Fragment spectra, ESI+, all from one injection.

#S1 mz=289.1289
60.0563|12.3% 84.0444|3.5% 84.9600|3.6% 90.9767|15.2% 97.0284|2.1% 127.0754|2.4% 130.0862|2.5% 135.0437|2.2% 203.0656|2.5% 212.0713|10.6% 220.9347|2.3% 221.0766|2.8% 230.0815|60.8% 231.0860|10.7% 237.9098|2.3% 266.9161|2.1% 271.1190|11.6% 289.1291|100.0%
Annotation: Tentative composition C14H17N4O3+. It comes off at 45 s.
Annotated peaks: 84.0444: C4H6NO+; 127.0754: C7H11O2+; 130.0862: C6H12NO2+; 212.0713: C13H10NO2+ loss of CH7N3O; 230.0815: C13H12NO3+ loss of CH5N3; 271.1190: C14H15N4O2+ loss of H2O; 289.1291: C14H17N4O3+ precursor

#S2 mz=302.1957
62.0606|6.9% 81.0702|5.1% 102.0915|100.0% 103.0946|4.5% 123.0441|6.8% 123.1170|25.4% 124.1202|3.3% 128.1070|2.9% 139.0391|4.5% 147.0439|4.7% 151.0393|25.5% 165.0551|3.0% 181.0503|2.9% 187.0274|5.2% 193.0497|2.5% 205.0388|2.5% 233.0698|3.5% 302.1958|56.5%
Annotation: [M+H]+ of C15H27NO5, probably CC1(C)CC(OC(=O)CCC(=O)O)CC(C)(C)N1CCO. It comes off at 45 s.
Annotated peaks: 62.0606: C2H8NO+; 81.0702: C6H9+; 102.0915: C5H12NO+; 123.0441: C7H7O2+; 123.1170: C9H15+; 139.0391: C7H7O3+; 147.0439: C9H7O2+; 151.0393: C8H7O3+; 302.1958: C15H28NO5+ precursor
Structure candidates for C15H27NO5 [M+H]+, most likely first: CC1(C)CC(OC(=O)CCC(=O)O)CC(C)(C)N1CCO 0.71; other 0.29

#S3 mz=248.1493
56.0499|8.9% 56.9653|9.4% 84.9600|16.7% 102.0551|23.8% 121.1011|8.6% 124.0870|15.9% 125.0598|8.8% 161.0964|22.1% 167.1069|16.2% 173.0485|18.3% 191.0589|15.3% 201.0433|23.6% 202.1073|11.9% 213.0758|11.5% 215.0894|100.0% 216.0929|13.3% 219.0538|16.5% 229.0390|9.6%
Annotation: Tentative composition C11H22NO5+. This scan alone may not settle the call. Some main peaks are unassigned, so the spectrum may be mixed. It comes off at 42 s.

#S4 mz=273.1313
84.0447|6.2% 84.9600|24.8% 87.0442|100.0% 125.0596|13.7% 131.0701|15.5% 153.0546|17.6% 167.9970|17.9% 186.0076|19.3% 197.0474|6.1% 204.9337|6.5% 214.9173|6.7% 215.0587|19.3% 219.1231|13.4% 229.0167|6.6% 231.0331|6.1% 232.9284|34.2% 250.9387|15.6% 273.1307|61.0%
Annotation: Composition C11H22NaO6+; not identified further. This scan alone may not settle the call. It comes off at 44 s.
Annotated peaks: 87.0442: C4H7O2+; 125.0596: C7H9O2+; 131.0701: C6H11O3+; 153.0546: C8H9O3+; 219.1231: C10H19O5+ loss of CH3NaO; 273.1307: C11H22NaO6+ precursor

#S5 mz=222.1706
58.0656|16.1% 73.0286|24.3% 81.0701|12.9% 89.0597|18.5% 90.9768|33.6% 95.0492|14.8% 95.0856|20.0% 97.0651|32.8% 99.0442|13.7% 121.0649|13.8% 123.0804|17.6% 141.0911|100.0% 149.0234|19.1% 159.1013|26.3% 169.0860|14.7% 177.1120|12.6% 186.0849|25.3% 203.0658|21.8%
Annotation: C10H24NO4+; most likely C10H20O4 as [M+NH4]+. No structure assigned. It comes off at 44 s.
Annotated peaks: 73.0286: C3H5O2+; 81.0701: C6H9+; 89.0597: C4H9O2+; 95.0492: C6H7O+; 95.0856: C7H11+; 97.0651: C6H9O+; 99.0442: C5H7O2+; 121.0649: C8H9O+; 141.0911: C8H13O2+ loss of C2H11NO2; 159.1013: C8H15O3+ loss of C2H9NO; 177.1120: C8H17O4+ loss of C2H7N

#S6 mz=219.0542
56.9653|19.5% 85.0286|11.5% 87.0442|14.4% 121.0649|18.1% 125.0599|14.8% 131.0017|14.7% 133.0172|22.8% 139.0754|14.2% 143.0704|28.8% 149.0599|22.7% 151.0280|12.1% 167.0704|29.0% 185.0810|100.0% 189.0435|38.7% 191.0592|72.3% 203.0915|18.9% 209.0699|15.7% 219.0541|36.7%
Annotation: Probably not a sample metabolite as such: calcium adduct ion, CaC7H15O5+. This scan alone may not settle the call. It comes off at 43 s.

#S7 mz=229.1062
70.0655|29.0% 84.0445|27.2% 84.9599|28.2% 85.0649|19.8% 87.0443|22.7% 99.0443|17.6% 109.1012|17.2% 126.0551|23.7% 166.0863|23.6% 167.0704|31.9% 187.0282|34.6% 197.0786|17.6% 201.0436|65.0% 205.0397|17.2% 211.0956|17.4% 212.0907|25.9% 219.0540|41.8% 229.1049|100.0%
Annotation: Neutral losses: H2O to 211.0956. By mass alone: 109.1012 C8H13+, 87.0443 C4H7O2+, 84.0445 C4H6NO+, 70.0655 C4H8N+. No confident formula. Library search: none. It comes off at 43 s.

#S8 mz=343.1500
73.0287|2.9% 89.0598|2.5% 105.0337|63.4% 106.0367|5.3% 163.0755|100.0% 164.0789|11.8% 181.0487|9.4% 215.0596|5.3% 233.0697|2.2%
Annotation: Ranked ion formulas (unconfirmed): C15H23N2O7+, score 0.27. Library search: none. It comes off at 43 s.

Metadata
Sample origin: Homo sapiens
Mass spectrometer: Q Exactive
Study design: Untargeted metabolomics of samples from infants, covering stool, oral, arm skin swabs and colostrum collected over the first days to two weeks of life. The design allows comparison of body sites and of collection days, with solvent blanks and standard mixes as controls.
Time: day 8
Extract: ethanol-water (9:1)
Method: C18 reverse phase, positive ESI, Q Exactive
Material: arm skin swab
